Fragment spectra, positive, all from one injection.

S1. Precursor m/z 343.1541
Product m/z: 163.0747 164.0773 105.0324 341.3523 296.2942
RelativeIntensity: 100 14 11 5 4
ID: Likely Di(propylene glycol) dibenzoate, CC(COCC(C)OC(=O)c1ccccc1)OC(=O)c1ccccc1 or a close isomer (C20H22O5, [M+H]+). A better scan would help confirm this. It comes off at 367 s.
Peak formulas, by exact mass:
105.0324 C7H5O+
163.0747 C10H11O2+
Possible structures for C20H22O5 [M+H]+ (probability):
0.47 Di(propylene glycol) dibenzoate, CC(COCC(C)OC(=O)c1ccccc1)OC(=O)c1ccccc1
0.07 2-(2-benzoyloxypropoxy)propyl benzoate, CC(COC(=O)c1ccccc1)OCC(C)OC(=O)c1ccccc1
0.05 3-(3-benzoyloxypropoxy)propyl benzoate, O=C(OCCCOCCCOC(=O)c1ccccc1)c1ccccc1
0.41 not listed

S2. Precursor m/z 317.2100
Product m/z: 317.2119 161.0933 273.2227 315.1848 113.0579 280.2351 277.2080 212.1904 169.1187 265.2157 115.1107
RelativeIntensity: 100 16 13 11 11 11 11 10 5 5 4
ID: Ion formula probably C20H29O3+. A better scan would help confirm this. It comes off at 371 s.

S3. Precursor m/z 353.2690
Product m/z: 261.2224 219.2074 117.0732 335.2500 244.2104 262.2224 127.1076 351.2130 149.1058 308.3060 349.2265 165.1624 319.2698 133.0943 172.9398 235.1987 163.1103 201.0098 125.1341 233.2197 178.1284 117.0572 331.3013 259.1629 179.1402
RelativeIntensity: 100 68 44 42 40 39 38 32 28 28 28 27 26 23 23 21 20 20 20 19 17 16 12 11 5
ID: The ion is C21H37O4+. A better scan would help confirm this. Some main peaks are unassigned, so the spectrum may be mixed. It comes off at 362 s.

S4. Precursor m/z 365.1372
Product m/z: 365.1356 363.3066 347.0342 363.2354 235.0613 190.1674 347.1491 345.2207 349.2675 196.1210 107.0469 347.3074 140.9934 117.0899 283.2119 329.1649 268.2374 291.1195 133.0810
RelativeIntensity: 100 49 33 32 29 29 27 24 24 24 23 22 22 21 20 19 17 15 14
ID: The ion is C20H22NaO5+. Another ion of the same compound would help confirm this. It comes off at 361 s.

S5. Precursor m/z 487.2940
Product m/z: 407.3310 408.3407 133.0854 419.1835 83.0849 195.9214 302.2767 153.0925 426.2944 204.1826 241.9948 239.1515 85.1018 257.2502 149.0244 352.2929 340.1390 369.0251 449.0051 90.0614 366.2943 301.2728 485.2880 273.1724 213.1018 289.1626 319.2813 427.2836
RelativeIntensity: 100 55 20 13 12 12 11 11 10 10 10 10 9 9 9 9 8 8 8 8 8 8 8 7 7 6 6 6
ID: Ion formula probably C30H44ClO3+. A better scan would help confirm this. It comes off at 370 s.
Peak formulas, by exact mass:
83.0849 C6H11+
85.1018 C6H13+
149.0244 C8H5O3+
301.2728 C18H37O3+
407.3310 C29H43O+ (loss of CHClO2)

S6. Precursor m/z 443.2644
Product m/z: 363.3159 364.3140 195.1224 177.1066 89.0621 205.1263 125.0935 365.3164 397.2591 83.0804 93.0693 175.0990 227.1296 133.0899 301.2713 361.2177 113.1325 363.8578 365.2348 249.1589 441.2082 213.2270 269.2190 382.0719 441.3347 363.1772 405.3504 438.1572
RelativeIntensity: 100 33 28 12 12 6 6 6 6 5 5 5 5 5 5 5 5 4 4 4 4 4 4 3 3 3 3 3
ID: Ion formula probably C20H43O8S+. A better scan would help confirm this. Some main peaks are unassigned, so the spectrum may be mixed. It comes off at 361 s.

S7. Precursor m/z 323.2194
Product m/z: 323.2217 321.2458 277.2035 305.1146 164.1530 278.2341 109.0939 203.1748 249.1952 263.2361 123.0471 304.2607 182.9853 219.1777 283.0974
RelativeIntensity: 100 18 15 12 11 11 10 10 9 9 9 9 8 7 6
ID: Ion formula probably C19H31O4+. A better scan would help confirm this. It comes off at 368 s.

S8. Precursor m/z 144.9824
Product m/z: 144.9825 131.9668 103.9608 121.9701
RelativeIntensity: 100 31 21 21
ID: Ion formula probably C5H2N2NaS+. A better scan would help confirm this. It comes off at 374 s.

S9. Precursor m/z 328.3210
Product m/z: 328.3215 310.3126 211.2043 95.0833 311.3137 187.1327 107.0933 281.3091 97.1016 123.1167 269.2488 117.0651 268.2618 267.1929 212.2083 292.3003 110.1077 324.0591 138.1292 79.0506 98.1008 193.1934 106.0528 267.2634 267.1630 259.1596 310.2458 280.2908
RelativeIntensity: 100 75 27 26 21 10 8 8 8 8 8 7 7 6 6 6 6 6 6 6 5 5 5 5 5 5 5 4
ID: The ion is C20H42NO2+. It comes off at 371 s.

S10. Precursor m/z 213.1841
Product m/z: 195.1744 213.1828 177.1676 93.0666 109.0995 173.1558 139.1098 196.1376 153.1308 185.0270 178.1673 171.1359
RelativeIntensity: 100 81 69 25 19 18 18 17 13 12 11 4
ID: The ion is C13H25O2+. A better scan would help confirm this. It comes off at 374 s.

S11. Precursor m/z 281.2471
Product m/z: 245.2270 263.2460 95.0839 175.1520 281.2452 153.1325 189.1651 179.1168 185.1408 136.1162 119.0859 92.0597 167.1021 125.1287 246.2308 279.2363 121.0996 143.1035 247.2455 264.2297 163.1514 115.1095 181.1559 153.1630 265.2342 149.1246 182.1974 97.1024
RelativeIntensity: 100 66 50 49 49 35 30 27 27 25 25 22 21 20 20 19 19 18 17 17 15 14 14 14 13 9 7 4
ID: Ion C18H33O2+, likely [M+H]+ of C18H32O2; structure open. Some main peaks are unassigned, so the spectrum may be mixed. It comes off at 370 s.

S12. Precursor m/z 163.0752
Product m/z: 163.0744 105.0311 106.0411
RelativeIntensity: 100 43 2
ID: Ion formula probably C10H11O2+. A better scan would help confirm this. It comes off at 368 s.

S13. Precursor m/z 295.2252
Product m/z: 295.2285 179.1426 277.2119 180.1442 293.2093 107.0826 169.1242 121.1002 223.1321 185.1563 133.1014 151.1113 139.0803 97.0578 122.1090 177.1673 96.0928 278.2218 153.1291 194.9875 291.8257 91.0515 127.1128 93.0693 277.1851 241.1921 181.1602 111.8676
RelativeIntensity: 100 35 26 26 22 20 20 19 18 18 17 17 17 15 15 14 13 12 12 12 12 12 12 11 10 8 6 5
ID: Ion C18H31O3+, likely [M+H]+ of C18H30O3; structure open. It comes off at 365 s.

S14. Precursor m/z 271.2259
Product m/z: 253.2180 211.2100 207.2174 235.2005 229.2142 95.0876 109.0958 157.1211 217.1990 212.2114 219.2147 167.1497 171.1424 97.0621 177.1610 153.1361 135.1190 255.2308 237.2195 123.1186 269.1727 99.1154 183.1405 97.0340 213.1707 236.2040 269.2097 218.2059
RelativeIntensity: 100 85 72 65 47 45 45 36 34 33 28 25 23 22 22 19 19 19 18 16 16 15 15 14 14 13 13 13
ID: The ion is C16H31O3+. Some main peaks are unassigned, so the spectrum may be mixed. It comes off at 373 s.

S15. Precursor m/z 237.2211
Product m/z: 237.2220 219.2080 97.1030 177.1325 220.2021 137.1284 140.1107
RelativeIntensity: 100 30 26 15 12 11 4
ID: Ion C16H29O+, likely [M+H]+ of C16H28O; structure open. It comes off at 366 s.

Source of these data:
Source: Homo sapiens
MS platform: maXis
Preparation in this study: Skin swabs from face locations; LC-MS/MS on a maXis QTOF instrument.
Treatment: Colgate facial cleanser
Material: facial skin swab
Time: day 14, 24 hours after use
Dataset: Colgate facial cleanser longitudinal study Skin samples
